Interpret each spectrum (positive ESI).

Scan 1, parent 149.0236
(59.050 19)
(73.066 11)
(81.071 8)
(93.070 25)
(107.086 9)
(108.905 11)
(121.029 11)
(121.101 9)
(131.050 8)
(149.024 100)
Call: The ion is C8H5O3+. This scan alone may not settle the call. Elutes at 16.1 min.

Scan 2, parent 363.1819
(81.071 13) = C6H9+
(93.070 8) = C7H9+
(95.086 14) = C7H11+
(107.086 20) = C8H11+
(251.047 100)
(271.170 30) = C18H23O2+
(289.180 12) = C18H25O3+
(299.164 11) = C19H23O3+
(317.176 66) = C19H25O4+
(345.171 39) = C20H25O5+
Call: Likely formula C20H26O6 ([M+H]+, ion C20H27O6+). Confidence 0.77. Elutes at 16.0 min.
Candidates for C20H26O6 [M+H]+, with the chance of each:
gibberellin A25, C=C1CC23CC1CCC2C1(C(=O)O)CCCC(C)(C(=O)O)C1C3C(=O)O: 0.18
not listed: 0.82

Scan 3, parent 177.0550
(59.050 42)
(95.086 15)
(107.087 10)
(117.034 12) = C8H5O+
(131.085 12)
(145.029 100) = C9H5O2+
(149.023 70) = C8H5O3+
(159.080 11)
(159.117 25)
(177.055 66) = precursor
Call: Likely formula C10H8O3 ([M+H]+, ion C10H9O3+). Confidence 0.89. Elutes at 16.1 min.

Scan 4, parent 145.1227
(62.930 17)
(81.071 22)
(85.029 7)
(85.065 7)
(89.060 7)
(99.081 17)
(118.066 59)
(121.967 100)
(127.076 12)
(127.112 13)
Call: Likely formula C8H16O2 ([M+H]+, ion C8H17O2+). Much of the strong signal is not assigned to this ion. Elutes at 16.1 min.

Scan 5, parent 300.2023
(57.071 10) = C4H9+
(69.071 6) = C5H9+
(81.070 14) = C6H9+
(89.060 100) = C4H9O2+
(95.086 22) = C7H11+
(109.102 15) = C8H13+
(133.086 44) = C6H13O3+
(135.117 22) = C10H15+
(177.112 6)
(283.264 11)
Call: Likely Hexaethylene glycol, OCCOCCOCCOCCOCCOCCO (C12H26O7, [M+NH4]+). Confidence 0.88. Elutes at 16.1 min.
Candidates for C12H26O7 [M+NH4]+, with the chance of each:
Hexaethylene glycol, OCCOCCOCCOCCOCCOCCO: 0.88
not listed: 0.12

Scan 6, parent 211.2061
(57.071 46) = C4H9+
(71.050 31) = C4H7O+
(81.071 36) = C6H9+
(95.086 48) = C7H11+
(98.985 30)
(105.034 90)
(109.102 38) = C8H13+
(133.101 40)
(155.107 100)
(183.175 84) = C12H23O+
Call: Likely formula C14H26O ([M+H]+, ion C14H27O+). Confidence 0.85. Elutes at 16.0 min.

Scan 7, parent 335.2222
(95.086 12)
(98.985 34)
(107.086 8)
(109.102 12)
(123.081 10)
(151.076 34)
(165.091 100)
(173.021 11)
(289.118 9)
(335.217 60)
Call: Small ions: 109.102 C8H13+, 107.086 C8H11+, 95.086 C7H11+. Elutes at 16.1 min.

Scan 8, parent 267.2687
(67.055 26) = C5H7+
(69.071 39) = C5H9+
(81.071 61) = C6H9+
(83.086 56) = C6H11+
(95.086 100) = C7H11+
(97.102 50) = C7H13+
(98.985 31)
(109.102 76) = C8H13+
(123.081 35)
(123.118 39) = C9H15+
Call: Tentatively the lipid FOH 18:2 (C18H34O, [M+H]+). Confidence 0.52. Elutes at 16.0 min.

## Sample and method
Species: Mus musculus
MS platform: Q-Exactive
Study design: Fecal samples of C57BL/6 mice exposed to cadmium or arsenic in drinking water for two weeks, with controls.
Medium: drinking water
Time: 2 weeks exposure
Method: nanoLC Q-Exactive positive DDA
Material: feces
Strain: C57BL/6
Project: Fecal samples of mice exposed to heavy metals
